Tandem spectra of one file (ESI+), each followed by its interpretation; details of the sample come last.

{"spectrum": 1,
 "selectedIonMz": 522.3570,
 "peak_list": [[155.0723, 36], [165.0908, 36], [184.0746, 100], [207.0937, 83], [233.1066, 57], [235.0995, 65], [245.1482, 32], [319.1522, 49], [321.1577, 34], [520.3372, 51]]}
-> Tentative composition C26H53NO7P+. This scan alone may not settle the call. RT = 8.9 min.
Assigned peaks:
m/z 184.0746 C12H10NO+
m/z 165.0908 C10H13O2+
m/z 155.0723 C11H9N+•

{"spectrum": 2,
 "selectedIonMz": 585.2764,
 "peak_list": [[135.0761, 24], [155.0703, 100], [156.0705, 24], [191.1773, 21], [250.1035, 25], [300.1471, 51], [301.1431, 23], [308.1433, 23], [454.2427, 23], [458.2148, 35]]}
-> Fragments with one fitting formula: 155.0703 C8H11O3+. No formula scored well. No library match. RT = 8.9 min

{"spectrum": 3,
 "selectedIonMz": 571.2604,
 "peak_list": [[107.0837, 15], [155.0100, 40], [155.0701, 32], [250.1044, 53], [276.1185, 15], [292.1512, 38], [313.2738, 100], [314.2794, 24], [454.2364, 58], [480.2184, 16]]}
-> Tentative composition C24H43O15+. This scan alone may not settle the call. RT = 8.9 min.
Structure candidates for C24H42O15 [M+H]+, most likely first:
OCC1OC2COCC3C(CO)OC(COCC4C(CO)OC(COCC1C(O)C2O)C(O)C4O)C(O)C3O 14%
not listed 86%
Assigned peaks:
m/z 480.2184 C21H36O12+•
m/z 313.2738 C19H37O3+
m/z 155.0701 C8H11O3+

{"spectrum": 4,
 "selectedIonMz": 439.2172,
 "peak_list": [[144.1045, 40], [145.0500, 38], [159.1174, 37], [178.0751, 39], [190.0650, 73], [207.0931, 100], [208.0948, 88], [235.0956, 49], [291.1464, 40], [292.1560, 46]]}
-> Fragments with one fitting formula: 159.1174 C12H15+. No formula scored well. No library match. RT = 8.9 min

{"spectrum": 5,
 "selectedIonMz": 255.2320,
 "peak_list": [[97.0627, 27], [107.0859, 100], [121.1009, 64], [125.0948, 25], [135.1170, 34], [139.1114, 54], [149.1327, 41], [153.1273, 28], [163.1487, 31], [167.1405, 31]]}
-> The ion is C16H31O2+. This scan alone may not settle the call. RT = 9.1 min.
Assigned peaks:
m/z 153.1273 C10H17O+
m/z 139.1114 C9H15O+
m/z 135.1170 C10H15+
m/z 121.1009 C9H13+
m/z 107.0859 C8H11+

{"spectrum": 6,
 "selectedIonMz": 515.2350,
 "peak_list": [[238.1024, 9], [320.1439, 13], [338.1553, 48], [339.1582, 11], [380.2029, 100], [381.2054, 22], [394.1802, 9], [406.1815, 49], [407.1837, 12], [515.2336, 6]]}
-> Likely formula C31H31FN2O4 ([M+H]+, ion C31H32FN2O4+). RT = 9.1 min.
Structure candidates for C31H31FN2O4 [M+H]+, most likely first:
CC(C)c1c(C(=O)Nc2ccc(O)cc2)c(-c2ccccc2)c(-c2ccc(F)cc2)n1CCCCC(=O)O (in silico) 16%
not listed 84%
Assigned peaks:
m/z 515.2336 precursor
m/z 238.1024 C16H13FN+

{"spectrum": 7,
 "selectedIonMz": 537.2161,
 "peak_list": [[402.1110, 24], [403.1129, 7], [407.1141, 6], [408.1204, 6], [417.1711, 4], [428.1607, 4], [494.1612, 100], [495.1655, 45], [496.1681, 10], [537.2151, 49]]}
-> Likely formula C31H31FN2O4 ([M+Na]+, ion C31H31FN2NaO4+). This ion alone may not settle the call. RT = 9.1 min.
Assigned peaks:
m/z 537.2151 precursor
m/z 494.1612 C28H24FN2NaO4+•
m/z 407.1141 C24H17FN2NaO2+

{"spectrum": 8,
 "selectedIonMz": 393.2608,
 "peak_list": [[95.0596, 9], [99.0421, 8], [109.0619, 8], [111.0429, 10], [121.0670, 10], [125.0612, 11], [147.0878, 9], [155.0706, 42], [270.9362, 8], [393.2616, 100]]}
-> Fragments with one fitting formula: 155.0706 C8H11O3+, 95.0596 C5H7N2+. No formula scored well. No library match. RT = 9.2 min

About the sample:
Listed for the study as a whole: Homo sapiens, Rattus norvegicus
MS platform: maXis
Preparation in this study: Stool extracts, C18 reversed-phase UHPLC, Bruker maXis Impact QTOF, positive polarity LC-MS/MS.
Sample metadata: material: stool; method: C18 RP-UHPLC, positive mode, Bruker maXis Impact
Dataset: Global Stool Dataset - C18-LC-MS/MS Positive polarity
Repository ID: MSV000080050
